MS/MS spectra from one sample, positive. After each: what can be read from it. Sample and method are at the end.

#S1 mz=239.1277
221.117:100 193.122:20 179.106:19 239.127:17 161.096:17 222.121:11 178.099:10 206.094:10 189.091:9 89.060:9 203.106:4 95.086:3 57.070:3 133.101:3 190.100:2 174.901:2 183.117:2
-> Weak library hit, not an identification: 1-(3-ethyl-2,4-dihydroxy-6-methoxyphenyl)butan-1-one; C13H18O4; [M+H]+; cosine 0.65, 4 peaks. No confident formula. Low-mass fragments fit 89.060 C4H9O2+. tR 5.3 min.

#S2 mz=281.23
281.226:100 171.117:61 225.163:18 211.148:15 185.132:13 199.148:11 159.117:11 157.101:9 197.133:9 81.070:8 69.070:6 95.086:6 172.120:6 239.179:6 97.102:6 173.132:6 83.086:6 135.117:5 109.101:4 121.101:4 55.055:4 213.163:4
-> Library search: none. No confident formula. Low-mass fragments fit 109.101 C8H13+, 97.102 C7H13+, 95.086 C7H11+, 83.086 C6H11+, 81.070 C6H9+, 69.070 C5H9+. tR 5.2 min.

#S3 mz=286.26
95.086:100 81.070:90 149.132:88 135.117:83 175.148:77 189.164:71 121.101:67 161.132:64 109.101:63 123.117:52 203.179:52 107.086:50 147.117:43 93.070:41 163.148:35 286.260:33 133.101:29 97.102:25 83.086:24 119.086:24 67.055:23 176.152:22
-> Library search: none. No confident formula. Low-mass fragments fit 83.086 C6H11+, 81.070 C6H9+. tR 5.4 min.

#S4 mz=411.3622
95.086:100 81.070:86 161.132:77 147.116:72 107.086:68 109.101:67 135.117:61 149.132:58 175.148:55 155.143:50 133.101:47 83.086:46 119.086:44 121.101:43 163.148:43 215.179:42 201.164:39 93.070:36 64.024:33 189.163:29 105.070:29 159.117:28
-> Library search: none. No confident formula. Low-mass fragments fit 163.148 C12H19+, 161.132 C12H17+, 159.117 C12H15+, 149.132 C11H17+, 119.086 C9H11+, 109.101 C8H13+, 107.086 C8H11+, 105.070 C8H9+, 95.086 C7H11+, 93.070 C7H9+, 83.086 C6H11+, 81.070 C6H9+. tR 6.7 min.

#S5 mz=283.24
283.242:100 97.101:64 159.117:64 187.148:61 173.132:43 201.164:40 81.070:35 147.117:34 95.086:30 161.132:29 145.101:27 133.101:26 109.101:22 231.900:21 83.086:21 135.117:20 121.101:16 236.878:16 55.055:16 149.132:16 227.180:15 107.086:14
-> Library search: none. No confident formula. Low-mass fragments fit 173.132 C13H17+, 149.132 C11H17+, 147.117 C11H15+, 145.101 C11H13+, 109.101 C8H13+, 107.086 C8H11+, 97.101 C7H13+, 95.086 C7H11+, 83.086 C6H11+, 81.070 C6H9+. tR 5.1 min.

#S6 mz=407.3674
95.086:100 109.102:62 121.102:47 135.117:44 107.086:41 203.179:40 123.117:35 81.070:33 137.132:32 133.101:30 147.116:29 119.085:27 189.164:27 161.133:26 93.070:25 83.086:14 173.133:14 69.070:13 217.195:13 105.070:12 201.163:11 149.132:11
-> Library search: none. No confident formula. Low-mass fragments fit 173.133 C13H17+, 161.133 C12H17+, 149.132 C11H17+, 137.132 C10H17+, 123.117 C9H15+, 119.085 C9H11+, 109.102 C8H13+, 107.086 C8H11+, 105.070 C8H9+, 95.086 C7H11+, 93.070 C7H9+, 83.086 C6H11+, 81.070 C6H9+, 69.070 C5H9+. tR 3.7 min.

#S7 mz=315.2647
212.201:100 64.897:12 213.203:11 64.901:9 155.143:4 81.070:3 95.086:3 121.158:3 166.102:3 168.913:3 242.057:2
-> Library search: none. No confident formula. tR 3.5 min.

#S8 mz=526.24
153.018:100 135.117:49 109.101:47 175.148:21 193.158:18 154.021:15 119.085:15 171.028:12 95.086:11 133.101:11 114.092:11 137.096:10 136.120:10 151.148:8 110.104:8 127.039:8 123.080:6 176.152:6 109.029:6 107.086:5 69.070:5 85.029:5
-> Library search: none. No confident formula. Low-mass fragments fit 153.018 C7H5O4+, 151.148 C11H19+, 137.096 C9H13O+, 127.039 C6H7O3+, 123.080 C8H11O+, 119.085 C9H11+, 114.092 C6H12NO+, 109.101 C8H13+, 109.029 C6H5O2+, 107.086 C8H11+, 95.086 C7H11+, 85.029 C4H5O2+. tR 2.5 min.

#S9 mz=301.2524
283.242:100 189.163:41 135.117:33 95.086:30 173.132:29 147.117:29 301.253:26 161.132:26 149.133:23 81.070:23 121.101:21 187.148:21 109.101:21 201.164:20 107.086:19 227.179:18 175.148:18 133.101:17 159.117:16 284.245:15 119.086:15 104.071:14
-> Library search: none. No confident formula. Low-mass fragments fit 173.132 C13H17+, 159.117 C12H15+, 149.133 C11H17+, 147.117 C11H15+, 119.086 C9H11+, 109.101 C8H13+, 107.086 C8H11+, 95.086 C7H11+, 81.070 C6H9+. tR 5.4 min.

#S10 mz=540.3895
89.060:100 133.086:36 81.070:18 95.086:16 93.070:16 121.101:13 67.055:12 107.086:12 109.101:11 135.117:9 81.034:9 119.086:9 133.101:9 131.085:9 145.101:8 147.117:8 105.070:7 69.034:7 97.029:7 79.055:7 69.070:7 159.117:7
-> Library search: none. No confident formula. Low-mass fragments fit 159.117 C12H15+, 147.117 C11H15+, 145.101 C11H13+, 131.085 C10H11+, 119.086 C9H11+, 109.101 C8H13+, 107.086 C8H11+, 105.070 C8H9+, 97.029 C5H5O2+, 95.086 C7H11+, 93.070 C7H9+, 89.060 C4H9O2+, 81.070 C6H9+, 81.034 C5H5O+, 79.055 C6H7+, 69.070 C5H9+, 67.055 C5H7+. tR 7.4 min.

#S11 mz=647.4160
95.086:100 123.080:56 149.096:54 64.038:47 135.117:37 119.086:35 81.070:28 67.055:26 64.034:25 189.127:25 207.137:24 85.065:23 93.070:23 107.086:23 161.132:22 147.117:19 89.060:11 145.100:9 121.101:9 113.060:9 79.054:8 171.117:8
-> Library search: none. No confident formula. Low-mass fragments fit 171.117 C13H15+, 149.096 C10H13O+, 147.117 C11H15+, 123.080 C8H11O+, 119.086 C9H11+, 113.060 C6H9O2+, 107.086 C8H11+, 95.086 C7H11+, 93.070 C7H9+, 89.060 C4H9O2+, 85.065 C5H9O+, 81.070 C6H9+, 79.054 C6H7+, 67.055 C5H7+. tR 6.8 min.

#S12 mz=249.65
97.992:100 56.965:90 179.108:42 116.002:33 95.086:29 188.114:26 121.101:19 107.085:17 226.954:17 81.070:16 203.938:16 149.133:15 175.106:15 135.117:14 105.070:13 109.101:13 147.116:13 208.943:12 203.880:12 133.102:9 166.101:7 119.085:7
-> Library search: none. No confident formula. tR 4.7 min.

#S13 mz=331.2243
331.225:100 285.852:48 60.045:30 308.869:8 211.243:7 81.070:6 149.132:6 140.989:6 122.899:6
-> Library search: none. No confident formula. Low-mass fragments fit 149.132 C11H17+, 81.070 C6H9+, 60.045 C2H6NO+. tR 4.9 min.

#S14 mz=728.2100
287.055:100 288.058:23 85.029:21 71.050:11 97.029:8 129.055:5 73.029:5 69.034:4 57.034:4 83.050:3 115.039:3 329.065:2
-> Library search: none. No confident formula. Low-mass fragments fit 129.055 C6H9O3+, 97.029 C5H5O2+, 85.029 C4H5O2+, 73.029 C3H5O2+. tR 1.8 min.

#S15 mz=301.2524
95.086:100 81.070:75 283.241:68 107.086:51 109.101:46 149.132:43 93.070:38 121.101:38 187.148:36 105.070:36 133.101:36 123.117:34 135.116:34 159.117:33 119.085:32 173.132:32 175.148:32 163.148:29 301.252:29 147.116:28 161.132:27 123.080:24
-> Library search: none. No confident formula. Low-mass fragments fit 159.117 C12H15+, 149.132 C11H17+, 123.117 C9H15+, 123.080 C8H11O+, 119.085 C9H11+, 109.101 C8H13+, 107.086 C8H11+, 105.070 C8H9+, 95.086 C7H11+, 93.070 C7H9+, 81.070 C6H9+. tR 4.7 min.

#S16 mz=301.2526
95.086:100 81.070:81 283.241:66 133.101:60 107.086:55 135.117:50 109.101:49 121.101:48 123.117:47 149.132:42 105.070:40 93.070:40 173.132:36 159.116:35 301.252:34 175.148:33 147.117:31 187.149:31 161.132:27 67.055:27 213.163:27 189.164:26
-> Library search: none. No confident formula. Low-mass fragments fit 173.132 C13H17+, 161.132 C12H17+, 147.117 C11H15+, 123.117 C9H15+, 109.101 C8H13+, 107.086 C8H11+, 105.070 C8H9+, 95.086 C7H11+, 93.070 C7H9+, 81.070 C6H9+, 67.055 C5H7+. tR 6.5 min.

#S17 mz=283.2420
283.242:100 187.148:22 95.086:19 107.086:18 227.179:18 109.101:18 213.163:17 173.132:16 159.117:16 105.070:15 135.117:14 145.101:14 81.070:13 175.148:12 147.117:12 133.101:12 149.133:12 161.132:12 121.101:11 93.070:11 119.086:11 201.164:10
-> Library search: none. No confident formula. Low-mass fragments fit 159.117 C12H15+, 149.133 C11H17+, 147.117 C11H15+, 145.101 C11H13+, 119.086 C9H11+, 109.101 C8H13+, 107.086 C8H11+, 105.070 C8H9+, 95.086 C7H11+, 93.070 C7H9+, 81.070 C6H9+. tR 3.0 min.

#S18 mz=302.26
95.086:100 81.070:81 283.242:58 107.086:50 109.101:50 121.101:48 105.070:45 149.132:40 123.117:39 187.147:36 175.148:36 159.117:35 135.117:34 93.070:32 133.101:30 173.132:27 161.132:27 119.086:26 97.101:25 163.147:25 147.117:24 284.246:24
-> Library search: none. No confident formula. Low-mass fragments fit 173.132 C13H17+, 161.132 C12H17+, 159.117 C12H15+, 149.132 C11H17+, 147.117 C11H15+, 123.117 C9H15+, 119.086 C9H11+, 109.101 C8H13+, 107.086 C8H11+, 105.070 C8H9+, 97.101 C7H13+, 95.086 C7H11+, 93.070 C7H9+, 81.070 C6H9+. tR 4.7 min.

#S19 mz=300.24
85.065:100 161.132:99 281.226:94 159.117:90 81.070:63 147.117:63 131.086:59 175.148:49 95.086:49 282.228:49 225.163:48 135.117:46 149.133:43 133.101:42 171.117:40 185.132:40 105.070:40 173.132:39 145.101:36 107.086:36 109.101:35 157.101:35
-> [M+H-H2O]+ of C21H32O2; best candidate, uncertain: pregnenolone, CC(=O)C1CCC2C3CC=C4CC(O)CCC4(C)C3CCC12C. What was isolated is the M+1 isotope of that ion. tR 5.2 min.

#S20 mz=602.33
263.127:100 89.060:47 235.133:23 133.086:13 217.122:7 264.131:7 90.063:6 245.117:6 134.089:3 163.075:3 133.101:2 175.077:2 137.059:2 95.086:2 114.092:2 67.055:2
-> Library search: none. No confident formula. Low-mass fragments fit 89.060 C4H9O2+. tR 6.7 min.

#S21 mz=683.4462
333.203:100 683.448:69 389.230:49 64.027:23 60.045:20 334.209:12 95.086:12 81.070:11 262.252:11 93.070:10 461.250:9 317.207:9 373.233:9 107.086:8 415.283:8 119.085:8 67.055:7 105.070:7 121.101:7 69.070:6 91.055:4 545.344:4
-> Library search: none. No confident formula. Low-mass fragments fit 119.085 C9H11+, 107.086 C8H11+, 105.070 C8H9+, 95.086 C7H11+, 93.070 C7H9+, 81.070 C6H9+, 69.070 C5H9+, 67.055 C5H7+. tR 7.1 min.

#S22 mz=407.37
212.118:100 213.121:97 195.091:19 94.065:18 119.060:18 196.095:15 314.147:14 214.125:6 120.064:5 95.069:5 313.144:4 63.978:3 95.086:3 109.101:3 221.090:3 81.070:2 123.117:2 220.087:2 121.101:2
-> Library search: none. No confident formula. Low-mass fragments fit 119.060 C7H7N2+, 94.065 C6H8N+. tR 4.2 min.

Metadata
Organism: Euphorbiaceae
Mass spectrometer: Q-Exactive Plus
Preparation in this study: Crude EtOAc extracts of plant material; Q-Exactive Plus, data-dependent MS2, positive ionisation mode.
Method: Q-Exactive Plus, ddMS2, positive mode
Setting: New Caledonia
Material: plant crude extract
Extract: ethyl acetate
Title: New Caledonian Euphorbiaceae part1
MassIVE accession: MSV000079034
